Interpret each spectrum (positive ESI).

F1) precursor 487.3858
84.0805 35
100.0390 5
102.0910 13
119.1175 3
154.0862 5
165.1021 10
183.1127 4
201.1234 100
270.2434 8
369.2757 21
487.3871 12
Tentative formulas, best first: C25H51N4O5+ 0.67. If right, neutral C25H50N4O5, [M+H]+. Assuming C25H51N4O5+: fragment formulas: 369.2757 C20H37N2O4+, 270.2434 C16H32NO2+, 201.1234 C9H17N2O3+, 183.1127 C9H15N2O2+, 165.1021 C9H13N2O+, 154.0862 C8H12NO2+, 102.0910 C5H12NO+, 100.0390 C4H6NO2+, 84.0805 C5H10N+. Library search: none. Retention 7.8 min.

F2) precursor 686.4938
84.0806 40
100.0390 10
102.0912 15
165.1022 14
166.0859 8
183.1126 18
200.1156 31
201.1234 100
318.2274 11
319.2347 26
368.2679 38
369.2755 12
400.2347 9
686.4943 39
Fragments with one fitting formula: 165.1022 C9H13N2O+, 102.0912 C5H12NO+, 100.0390 C4H6NO2+, 84.0806 C5H10N+. Often a marker: 84.0806 (lysine or pipecolate immonium); isomers are possible. Tentative formulas, best first: C34H69N3NaO9+ 0.48. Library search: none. Retention 7.8 min.

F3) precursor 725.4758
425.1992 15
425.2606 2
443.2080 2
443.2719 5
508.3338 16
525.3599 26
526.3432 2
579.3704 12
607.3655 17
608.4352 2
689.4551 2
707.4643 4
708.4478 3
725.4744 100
Losses from the precursor: NH3 to 708.4478, H2O to 707.4643. No confident formula. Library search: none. Retention 7.8 min.

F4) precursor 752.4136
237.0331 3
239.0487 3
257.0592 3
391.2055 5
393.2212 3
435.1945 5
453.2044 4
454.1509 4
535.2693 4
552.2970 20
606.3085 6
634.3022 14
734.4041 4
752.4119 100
Losses from the precursor: H2O to 734.4041. No confident formula. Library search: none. Retention 7.8 min.

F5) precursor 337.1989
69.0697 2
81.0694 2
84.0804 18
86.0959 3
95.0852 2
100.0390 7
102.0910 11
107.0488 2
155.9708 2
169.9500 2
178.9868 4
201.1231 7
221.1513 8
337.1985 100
Fragments with one fitting formula: 100.0390 C4H6NO2+, 95.0852 C7H11+, 86.0959 C5H12N+, 84.0804 C5H10N+, 81.0694 C6H9+, 69.0697 C5H9+. Often a marker: 86.0959 (leucine or isoleucine immonium), 84.0804 (lysine or pipecolate immonium); isomers are possible. No confident formula. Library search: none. Retention 7.9 min.

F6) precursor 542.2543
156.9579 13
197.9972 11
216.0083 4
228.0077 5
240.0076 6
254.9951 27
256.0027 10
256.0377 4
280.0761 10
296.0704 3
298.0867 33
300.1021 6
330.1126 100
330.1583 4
Tentative formulas, best first: C25H40N3O8S+ 0.16. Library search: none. Retention 7.9 min.

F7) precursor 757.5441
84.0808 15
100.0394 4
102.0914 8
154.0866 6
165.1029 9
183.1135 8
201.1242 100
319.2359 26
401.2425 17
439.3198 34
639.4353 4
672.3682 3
Tentative composition C38H73N6O9+. Retention 7.9 min.
Annotated peaks: 84.0808 C5H10N+ | 102.0914 C5H12NO+ | 154.0866 C8H12NO2+ | 165.1029 C9H13N2O+ | 183.1135 C9H15N2O2+ | 201.1242 C9H17N2O3+

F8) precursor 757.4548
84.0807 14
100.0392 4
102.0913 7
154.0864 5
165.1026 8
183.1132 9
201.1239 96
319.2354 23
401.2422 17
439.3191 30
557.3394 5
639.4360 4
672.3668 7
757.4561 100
Fragments with one fitting formula: 165.1026 C9H13N2O+, 154.0864 C8H12NO2+, 102.0913 C5H12NO+, 84.0807 C5H10N+. No confident formula. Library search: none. Retention 7.9 min.

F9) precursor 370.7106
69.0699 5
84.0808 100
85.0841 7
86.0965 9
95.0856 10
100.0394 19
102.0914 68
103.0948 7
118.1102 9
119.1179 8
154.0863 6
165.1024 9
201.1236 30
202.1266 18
Fragments with one fitting formula: 165.1024 C9H13N2O+, 154.0863 C8H12NO2+, 119.1179 C5H15N2O+, 102.0914 C5H12NO+, 100.0394 C4H6NO2+, 95.0856 C7H11+, 86.0965 C5H12N+, 84.0808 C5H10N+, 69.0699 C5H9+. Often a marker: 84.0808 (lysine or pipecolate immonium); isomers are possible. No confident formula. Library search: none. Retention 8.0 min.

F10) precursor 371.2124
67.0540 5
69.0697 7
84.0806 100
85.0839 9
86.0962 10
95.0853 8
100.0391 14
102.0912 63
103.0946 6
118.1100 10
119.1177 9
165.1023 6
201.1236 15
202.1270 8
Fragments with one fitting formula: 165.1023 C9H13N2O+, 119.1177 C5H15N2O+, 102.0912 C5H12NO+, 100.0391 C4H6NO2+, 95.0853 C7H11+, 86.0962 C5H12N+, 84.0806 C5H10N+, 69.0697 C5H9+, 67.0540 C5H7+. Often a marker: 84.0806 (lysine or pipecolate immonium); isomers are possible. No confident formula. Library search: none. Retention 8.0 min.

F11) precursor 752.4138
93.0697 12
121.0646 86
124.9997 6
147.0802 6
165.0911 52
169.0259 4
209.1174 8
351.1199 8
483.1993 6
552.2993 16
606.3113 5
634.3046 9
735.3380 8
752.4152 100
Fragments with one fitting formula: 121.0646 C8H9O+, 93.0697 C7H9+. No confident formula. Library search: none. Retention 8.1 min.

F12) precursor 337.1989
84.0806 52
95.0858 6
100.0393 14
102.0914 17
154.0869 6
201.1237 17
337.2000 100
Fragments with one fitting formula: 102.0914 C5H12NO+, 100.0393 C4H6NO2+, 95.0858 C7H11+, 84.0806 C5H10N+. Often a marker: 84.0806 (lysine or pipecolate immonium); isomers are possible. No confident formula. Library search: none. Retention 8.2 min.

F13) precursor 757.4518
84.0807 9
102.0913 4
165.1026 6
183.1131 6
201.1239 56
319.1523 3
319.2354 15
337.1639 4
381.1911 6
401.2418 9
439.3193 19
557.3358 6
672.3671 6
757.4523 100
Fragments with one fitting formula: 165.1026 C9H13N2O+, 102.0913 C5H12NO+, 84.0807 C5H10N+. Often a marker: 84.0807 (lysine or pipecolate immonium); isomers are possible. No confident formula. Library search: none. Retention 8.2 min.

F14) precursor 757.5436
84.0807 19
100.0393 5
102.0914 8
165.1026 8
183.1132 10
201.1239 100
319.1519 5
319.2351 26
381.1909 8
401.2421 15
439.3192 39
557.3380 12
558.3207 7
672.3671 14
Tentative composition C38H73N6O9+. Retention 8.2 min.
Annotated peaks: 84.0807 C5H10N+ | 100.0393 C4H6NO2+ | 102.0914 C5H12NO+ | 165.1026 C9H13N2O+ | 183.1132 C9H15N2O2+ | 201.1239 C9H17N2O3+ | 319.1519 C14H19N6O3+ | 319.2351 C14H31N4O4+

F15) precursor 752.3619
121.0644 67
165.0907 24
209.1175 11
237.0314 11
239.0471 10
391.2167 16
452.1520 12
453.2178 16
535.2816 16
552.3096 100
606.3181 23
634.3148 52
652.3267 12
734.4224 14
No confident formula. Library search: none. Retention 8.2 min.

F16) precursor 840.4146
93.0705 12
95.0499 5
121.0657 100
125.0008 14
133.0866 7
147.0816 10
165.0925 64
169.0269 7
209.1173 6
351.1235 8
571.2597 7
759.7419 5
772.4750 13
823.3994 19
Fragments with one fitting formula: 133.0866 C6H13O3+, 93.0705 C7H9+. No confident formula. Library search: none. Retention 8.2 min.

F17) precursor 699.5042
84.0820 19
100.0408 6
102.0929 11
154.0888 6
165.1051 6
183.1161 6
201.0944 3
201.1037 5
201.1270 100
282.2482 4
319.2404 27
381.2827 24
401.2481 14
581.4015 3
Ion C35H67N6O8+, likely [M+H]+ of C35H66N6O8; structure open. Class: Fatty Acyls. Retention 8.2 min.
Candidates for C35H66N6O8 [M+H]+, with the chance of each: CCCCCCCCC=CCC(=O)N(O)CCCCCNC(=O)CCC(=O)N(O)CCCCCNC(=O)CCC(=O)N(O)CCCCCN: 0.14 | other: 0.86
Annotated peaks: 183.1161 C14H15+ | 201.1270 C14H17O+ | 381.2827 C15H37N6O5+

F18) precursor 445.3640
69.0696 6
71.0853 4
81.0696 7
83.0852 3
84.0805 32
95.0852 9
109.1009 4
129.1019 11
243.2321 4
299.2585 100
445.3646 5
Tentative composition C24H49N2O5+. Retention 8.3 min.
Annotated peaks: 69.0696 C5H9+ | 81.0696 C6H9+ | 84.0805 C5H10N+ | 95.0852 C7H11+ | 109.1009 C8H13+ | 129.1019 C6H13N2O+ | 243.2321 C15H31O2+ | 299.2585 C18H35O3+ | 445.3646 C24H49N2O5+ (precursor)

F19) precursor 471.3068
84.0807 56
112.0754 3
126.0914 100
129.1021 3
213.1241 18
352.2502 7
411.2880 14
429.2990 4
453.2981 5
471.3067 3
Tentative composition C24H43N2O7+. Class: Carboxylic acids and derivatives. Retention 8.3 min.
Annotated peaks: 84.0807 C5H10N+ | 126.0914 C7H12NO+ | 213.1241 C10H17N2O3+ | 453.2981 C24H41N2O6+ | 471.3067 C24H43N2O7+ (precursor)

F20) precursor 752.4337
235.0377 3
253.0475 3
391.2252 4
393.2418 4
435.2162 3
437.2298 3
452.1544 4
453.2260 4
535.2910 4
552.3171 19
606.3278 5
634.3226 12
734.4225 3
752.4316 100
Losses from the precursor: H2O to 734.4225. No confident formula. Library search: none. Retention 8.3 min.

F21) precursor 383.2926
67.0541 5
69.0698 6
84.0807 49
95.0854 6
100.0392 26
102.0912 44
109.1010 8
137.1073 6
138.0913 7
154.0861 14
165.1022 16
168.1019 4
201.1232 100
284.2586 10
Ion C21H39N2O4+, likely [M+H]+ of C21H38N2O4; structure open. Retention 8.3 min.
Annotated peaks: 67.0541 C5H7+ | 69.0698 C5H9+ | 84.0807 C5H10N+ | 95.0854 C7H11+ | 100.0392 C4H6NO2+ | 102.0912 C5H12NO+ | 109.1010 C8H13+ | 137.1073 C8H13N2+ | 138.0913 C8H12NO+ | 154.0861 C8H12NO2+ | 165.1022 C9H13N2O+ | 168.1019 C9H14NO2+ | 201.1232 C9H17N2O3+ | 284.2586 C17H34NO2+

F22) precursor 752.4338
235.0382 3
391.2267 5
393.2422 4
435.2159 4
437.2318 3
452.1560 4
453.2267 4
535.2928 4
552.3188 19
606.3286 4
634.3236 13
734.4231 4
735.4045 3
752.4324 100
Losses from the precursor: NH3 to 735.4045, H2O to 734.4231. No confident formula. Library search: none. Retention 8.4 min.

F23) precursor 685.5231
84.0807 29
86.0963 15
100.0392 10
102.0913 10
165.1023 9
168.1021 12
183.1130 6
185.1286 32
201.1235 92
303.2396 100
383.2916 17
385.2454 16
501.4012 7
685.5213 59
Fragments with one fitting formula: 165.1023 C9H13N2O+, 102.0913 C5H12NO+, 100.0392 C4H6NO2+, 86.0963 C5H12N+, 84.0807 C5H10N+. Often a marker: 86.0963 (leucine or isoleucine immonium), 84.0807 (lysine or pipecolate immonium); isomers are possible. Tentative formulas, best first: C35H69N6O7+ 0.19. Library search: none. Retention 8.4 min.

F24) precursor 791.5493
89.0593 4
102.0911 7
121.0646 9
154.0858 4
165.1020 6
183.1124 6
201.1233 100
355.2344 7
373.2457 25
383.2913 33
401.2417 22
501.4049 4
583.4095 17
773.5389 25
Losses from the precursor: H2O to 773.5389. Fragments with one fitting formula: 121.0646 C8H9O+. No confident formula. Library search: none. Retention 8.4 min.

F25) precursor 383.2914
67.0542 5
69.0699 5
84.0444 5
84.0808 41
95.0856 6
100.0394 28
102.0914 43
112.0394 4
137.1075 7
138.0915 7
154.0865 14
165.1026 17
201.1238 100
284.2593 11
Ion C21H39N2O4+, likely [M+H]+ of C21H38N2O4; structure open. Retention 8.5 min.
Annotated peaks: 67.0542 C5H7+ | 69.0699 C5H9+ | 84.0444 C4H6NO+ | 84.0808 C5H10N+ | 95.0856 C7H11+ | 100.0394 C4H6NO2+ | 102.0914 C5H12NO+ | 112.0394 C5H6NO2+ | 137.1075 C8H13N2+ | 138.0915 C8H12NO+ | 154.0865 C8H12NO2+ | 165.1026 C9H13N2O+ | 201.1238 C9H17N2O3+ | 284.2593 C17H34NO2+

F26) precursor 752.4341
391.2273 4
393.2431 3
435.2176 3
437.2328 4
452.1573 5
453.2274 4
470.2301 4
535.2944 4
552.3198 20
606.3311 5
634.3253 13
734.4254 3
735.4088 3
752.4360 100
Losses from the precursor: NH3 to 735.4088. No confident formula. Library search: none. Retention 8.5 min.

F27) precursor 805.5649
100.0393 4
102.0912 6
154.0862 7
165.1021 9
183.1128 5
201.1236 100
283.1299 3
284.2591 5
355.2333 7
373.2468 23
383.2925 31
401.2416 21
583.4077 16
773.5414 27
Fragments with one fitting formula: 165.1021 C9H13N2O+, 154.0862 C8H12NO2+, 102.0912 C5H12NO+. No confident formula. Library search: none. Retention 8.5 min.

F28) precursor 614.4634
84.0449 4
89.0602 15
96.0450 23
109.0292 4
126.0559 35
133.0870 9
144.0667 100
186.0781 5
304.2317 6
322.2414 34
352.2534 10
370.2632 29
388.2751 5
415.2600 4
Fragments with one fitting formula: 96.0450 C5H6NO+, 89.0602 C4H9O2+. No confident formula. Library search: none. Retention 8.5 min.

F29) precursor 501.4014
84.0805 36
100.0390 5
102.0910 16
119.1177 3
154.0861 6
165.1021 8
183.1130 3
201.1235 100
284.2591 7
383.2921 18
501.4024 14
Tentative formulas, best first: C26H53N4O5+ 0.65. If right, neutral C26H52N4O5, [M+H]+. Assuming C26H53N4O5+: fragments: 383.2921 C21H39N2O4+, 284.2591 C17H34NO2+, 201.1235 C9H17N2O3+, 165.1021 C9H13N2O+, 154.0861 C8H12NO2+, 102.0910 C5H12NO+, 100.0390 C4H6NO2+, 84.0805 C5H10N+. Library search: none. Retention 8.5 min.

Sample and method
Species: Streptomyces coelicolor
Instrument: Orbitrap ID-X
Method: Orbitrap ID-X LC-MS/MS
Extract: butanol
Project: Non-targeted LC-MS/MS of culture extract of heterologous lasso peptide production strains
